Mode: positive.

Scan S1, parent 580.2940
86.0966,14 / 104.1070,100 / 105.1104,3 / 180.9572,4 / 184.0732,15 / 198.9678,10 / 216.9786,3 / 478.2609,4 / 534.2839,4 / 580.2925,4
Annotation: Fragments with one fitting formula: 104.1070 C5H14NO+, 86.0966 C5H12N+. Commonly read as 104.1070 (choline), though other structures fit. Retention 374 s.

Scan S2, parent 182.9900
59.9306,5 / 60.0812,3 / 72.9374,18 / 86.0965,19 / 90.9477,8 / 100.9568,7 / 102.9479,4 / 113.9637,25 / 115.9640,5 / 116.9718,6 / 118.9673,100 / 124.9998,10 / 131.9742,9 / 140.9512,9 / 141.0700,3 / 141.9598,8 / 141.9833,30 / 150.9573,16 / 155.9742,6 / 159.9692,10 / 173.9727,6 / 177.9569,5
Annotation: Likely inorganic or metal-containing ion. Retention 370 s.

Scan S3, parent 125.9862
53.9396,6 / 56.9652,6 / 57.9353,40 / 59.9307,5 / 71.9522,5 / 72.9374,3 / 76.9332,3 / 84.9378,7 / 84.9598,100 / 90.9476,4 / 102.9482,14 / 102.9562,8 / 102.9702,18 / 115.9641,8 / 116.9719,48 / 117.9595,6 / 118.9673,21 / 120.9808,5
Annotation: Likely inorganic or metal-containing ion. Retention 363 s.

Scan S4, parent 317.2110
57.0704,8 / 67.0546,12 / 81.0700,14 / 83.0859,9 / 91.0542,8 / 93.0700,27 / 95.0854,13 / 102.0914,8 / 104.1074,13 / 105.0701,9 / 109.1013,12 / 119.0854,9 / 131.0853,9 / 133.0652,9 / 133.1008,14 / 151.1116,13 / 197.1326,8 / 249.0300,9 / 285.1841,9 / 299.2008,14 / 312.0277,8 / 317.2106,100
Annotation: Losses from the precursor: H2O to 299.2008, CH4O to 285.1841. C20H29O3+; most likely C20H28O3 as [M+H]+. No structure assigned. Retention 366 s.
Candidates for C20H28O3 [M+H]+, with the chance of each: Cafestol, CC12CCc3occc3C1CCC13CC(CCC12)C(O)(CO)C3: 0.48; CC(C)(O)c1ccc2c(c1)CCC1C(C)(C(=O)O)CCCC21C: 0.12; none of these: 0.40

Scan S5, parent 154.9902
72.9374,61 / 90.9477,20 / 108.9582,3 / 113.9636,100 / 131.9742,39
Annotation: Likely inorganic or metal-containing ion. Retention 370 s.

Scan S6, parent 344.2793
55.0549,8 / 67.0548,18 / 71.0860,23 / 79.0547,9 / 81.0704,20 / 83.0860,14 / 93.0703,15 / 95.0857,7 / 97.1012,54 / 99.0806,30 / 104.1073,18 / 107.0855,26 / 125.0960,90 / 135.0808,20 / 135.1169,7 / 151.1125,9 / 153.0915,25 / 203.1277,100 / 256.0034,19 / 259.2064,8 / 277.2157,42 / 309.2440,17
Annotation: C19H38NO4+; most likely C19H34O4 as [M+NH4]+. No structure assigned. Retention 375 s.

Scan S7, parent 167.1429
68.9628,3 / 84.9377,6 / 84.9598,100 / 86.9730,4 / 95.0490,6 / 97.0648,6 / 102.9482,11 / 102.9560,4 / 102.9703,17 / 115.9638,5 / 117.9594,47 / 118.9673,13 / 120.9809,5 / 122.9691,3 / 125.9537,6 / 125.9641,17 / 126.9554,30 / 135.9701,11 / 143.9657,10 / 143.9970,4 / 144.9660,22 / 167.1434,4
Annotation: Likely inorganic or metal-containing ion. Retention 365 s.

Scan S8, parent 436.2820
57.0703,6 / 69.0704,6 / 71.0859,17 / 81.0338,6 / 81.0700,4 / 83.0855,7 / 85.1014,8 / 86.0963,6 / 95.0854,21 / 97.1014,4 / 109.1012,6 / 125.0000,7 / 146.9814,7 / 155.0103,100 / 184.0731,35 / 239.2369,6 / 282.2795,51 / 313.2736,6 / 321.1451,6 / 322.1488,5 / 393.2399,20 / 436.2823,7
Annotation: Fragment formulas: 282.2795 C18H36NO+, 184.0731 C5H15NO4P+, 155.0103 C3H8O5P+, 95.0854 C7H11+. Likely the lipid LPE 16:0 (C21H44NO7P, [M+H-H2O]+). Retention 370 s.

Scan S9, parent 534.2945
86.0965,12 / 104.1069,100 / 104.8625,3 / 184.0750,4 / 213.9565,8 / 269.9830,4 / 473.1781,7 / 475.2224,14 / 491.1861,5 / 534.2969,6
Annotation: Losses from the precursor: C3H9N to 475.2224. Main product ions: 475.2224 C21H41KO7P+, 104.1069 C5H14NO+. Likely the lipid LPC 16:0 (C24H50NO7P, [M+K]+). Retention 375 s.

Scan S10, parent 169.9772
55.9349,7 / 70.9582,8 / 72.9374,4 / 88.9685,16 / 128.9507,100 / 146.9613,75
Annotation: Likely inorganic or metal-containing ion. Retention 363 s.

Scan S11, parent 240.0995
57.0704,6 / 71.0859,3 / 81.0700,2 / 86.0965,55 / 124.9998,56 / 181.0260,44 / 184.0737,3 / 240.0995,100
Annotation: Losses from the precursor: C3H9N to 181.0260. [M]+ of C8H19NO5P; a weak lead is C[N+](C)(C)CCOP(=O)(O)OCCC=O or something close to it. Retention 367 s.
Candidates, with the chance of each: Glycero-3-phosphocholine, C[N+](C)(C)CCOP(=O)([O-])OCC(O)CO as [M+H-H2O]+: 0.30; C[N+](C)(C)CCOP(=O)(O)OCCC=O as [M]+: 0.21; C[N+](C)(C)CCOP(=O)([O-])OCC1CO1 as [M+H]+: 0.06; 2-oxopropyl 2-(trimethylazaniumyl)ethyl phosphate, CC(=O)COP(=O)([O-])OCC[N+](C)(C)C as [M]+: 0.06; none of these: 0.37

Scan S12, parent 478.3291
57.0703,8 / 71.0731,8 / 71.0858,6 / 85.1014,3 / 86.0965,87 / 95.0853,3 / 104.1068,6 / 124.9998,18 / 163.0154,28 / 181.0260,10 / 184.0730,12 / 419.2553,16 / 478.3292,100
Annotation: Losses from the precursor: C3H9N to 419.2553. Main product ions: 163.0154 C5H8O4P+, 124.9998 C2H6O4P+, 86.0965 C5H12N+. A weak lead: LPC 16:0, C24H50NO7P, [M+H-H2O]+. Retention 367 s.

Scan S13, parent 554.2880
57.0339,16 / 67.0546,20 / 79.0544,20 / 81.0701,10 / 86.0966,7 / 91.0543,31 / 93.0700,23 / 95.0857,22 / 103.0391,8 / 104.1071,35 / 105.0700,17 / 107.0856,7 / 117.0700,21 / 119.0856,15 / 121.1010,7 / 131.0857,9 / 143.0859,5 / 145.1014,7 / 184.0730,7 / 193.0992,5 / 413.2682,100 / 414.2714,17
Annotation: Losses from the precursor: C2H8NO4P to 413.2682. Tentative composition C28H45NO8P+. Another ion of the same compound would help confirm this. Retention 373 s.

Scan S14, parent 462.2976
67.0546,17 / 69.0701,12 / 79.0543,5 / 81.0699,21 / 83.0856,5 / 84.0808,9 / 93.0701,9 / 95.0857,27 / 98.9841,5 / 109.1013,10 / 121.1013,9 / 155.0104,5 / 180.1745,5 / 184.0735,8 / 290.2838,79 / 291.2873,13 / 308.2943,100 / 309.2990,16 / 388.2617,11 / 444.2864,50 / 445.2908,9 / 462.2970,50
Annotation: Losses from the precursor: H2O to 444.2864. Likely the lipid LPE O-18:3 (C23H44NO6P, [M+H]+). Retention 370 s.

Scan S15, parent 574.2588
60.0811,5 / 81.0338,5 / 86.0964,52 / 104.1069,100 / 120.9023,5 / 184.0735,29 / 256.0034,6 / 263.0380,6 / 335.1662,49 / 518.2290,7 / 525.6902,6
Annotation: Fragments with one fitting formula: 104.1069 C5H14NO+, 86.0964 C5H12N+, 60.0811 C3H10N+. Commonly read as 104.1069 (choline), though other structures fit. Retention 362 s.

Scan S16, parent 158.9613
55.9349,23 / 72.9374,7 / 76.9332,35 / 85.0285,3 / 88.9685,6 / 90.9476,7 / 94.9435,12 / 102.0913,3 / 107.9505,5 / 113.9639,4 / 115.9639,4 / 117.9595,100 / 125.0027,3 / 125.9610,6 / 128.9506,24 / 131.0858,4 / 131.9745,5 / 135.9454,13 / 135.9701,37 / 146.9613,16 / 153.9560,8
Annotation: Likely inorganic or metal-containing ion. Retention 366 s.

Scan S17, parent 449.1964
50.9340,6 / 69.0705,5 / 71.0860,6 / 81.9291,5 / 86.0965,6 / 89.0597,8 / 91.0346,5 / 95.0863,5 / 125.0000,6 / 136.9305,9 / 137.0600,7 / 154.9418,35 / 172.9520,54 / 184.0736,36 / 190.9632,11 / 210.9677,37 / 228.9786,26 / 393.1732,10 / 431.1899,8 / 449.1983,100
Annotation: Fragments with one fitting formula: 137.0600 C8H9O2+, 89.0597 C4H9O2+, 71.0860 C5H11+. Commonly read as 89.0597 (polyethylene glycol unit), though other structures fit. Retention 372 s.

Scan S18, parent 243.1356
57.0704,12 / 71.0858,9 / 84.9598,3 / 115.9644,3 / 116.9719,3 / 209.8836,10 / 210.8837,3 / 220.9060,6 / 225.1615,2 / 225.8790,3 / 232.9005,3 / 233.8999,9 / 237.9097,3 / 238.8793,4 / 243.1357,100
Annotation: Composition C14H20NaO2+; not identified further. Another ion of the same compound would help confirm this. Retention 369 s.

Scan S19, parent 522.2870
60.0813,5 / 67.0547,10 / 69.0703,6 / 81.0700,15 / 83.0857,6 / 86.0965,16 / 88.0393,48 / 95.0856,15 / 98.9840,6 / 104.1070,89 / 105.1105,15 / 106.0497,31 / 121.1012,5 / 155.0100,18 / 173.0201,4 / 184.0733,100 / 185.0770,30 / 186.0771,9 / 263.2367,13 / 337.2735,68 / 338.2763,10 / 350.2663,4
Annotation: Fragments with one fitting formula: 106.0497 C3H8NO3+, 104.1070 C5H14NO+, 88.0393 C3H6NO2+. Commonly read as 104.1070 (choline), though other structures fit. Retention 364 s.

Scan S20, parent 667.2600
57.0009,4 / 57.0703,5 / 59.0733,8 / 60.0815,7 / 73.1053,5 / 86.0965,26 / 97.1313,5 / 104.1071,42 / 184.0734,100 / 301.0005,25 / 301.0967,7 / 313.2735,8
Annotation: Fragments with one fitting formula: 104.1071 C5H14NO+, 86.0965 C5H12N+. Commonly read as 104.1071 (choline), though other structures fit. Retention 363 s.

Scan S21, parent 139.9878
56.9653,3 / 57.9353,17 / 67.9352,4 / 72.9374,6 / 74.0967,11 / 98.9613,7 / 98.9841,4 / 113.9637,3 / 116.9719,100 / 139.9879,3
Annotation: Likely inorganic or metal-containing ion. Retention 372 s.

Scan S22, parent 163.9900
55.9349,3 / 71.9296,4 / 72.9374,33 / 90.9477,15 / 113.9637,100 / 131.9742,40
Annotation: Likely inorganic or metal-containing ion. Retention 370 s.

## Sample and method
Organism or sample type: Mus musculus
MS platform: Q Exactive
Preparation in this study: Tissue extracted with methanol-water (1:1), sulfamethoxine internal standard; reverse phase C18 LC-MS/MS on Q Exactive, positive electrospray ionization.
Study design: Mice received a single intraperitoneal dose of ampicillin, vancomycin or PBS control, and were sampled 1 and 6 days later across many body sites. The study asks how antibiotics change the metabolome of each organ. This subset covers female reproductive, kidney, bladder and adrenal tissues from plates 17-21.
This injection: sex: female; method: C18 reverse phase, positive ESI, Q Exactive; extract: methanol-water (1:1); material: kidney
Data set: ABX 3D Mouse Plates 17-21
Repository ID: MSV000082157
